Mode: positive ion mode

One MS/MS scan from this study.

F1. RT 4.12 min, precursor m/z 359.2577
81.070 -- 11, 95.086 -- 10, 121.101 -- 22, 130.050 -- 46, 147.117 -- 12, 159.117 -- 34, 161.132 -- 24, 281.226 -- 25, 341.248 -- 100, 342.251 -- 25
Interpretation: Ion C23H35O3+, likely [M+H]+ of C23H34O3; structure open. Likely class: Steroids and steroid derivatives.
Ranked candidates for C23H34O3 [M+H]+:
  CC12CCC(O)CC1=CCC1C2CCC2(C)C(C3COC(=O)C3)CCC12, p=0.35
  CC12CCC(O)CC1=CCC1C2CCC2(C)C(C3CCC(=O)O3)CCC12, p=0.11
  Pregnenolone acetate, CC(=O)OC1CCC2(C)C(=CCC3C2CCC2(C)C(C(C)=O)CCC32)C1, p=0.06
  CC(=CC1CCC2C3CC=C4CC(O)CCC4(C)C3CCC12C)C(=O)O, p=0.04
  CC1(C)C(=O)CCC2(C)C1=CCC1C2CCC2(C)C(CC(=O)O)CCC12, p=0.04
  other, p=0.40
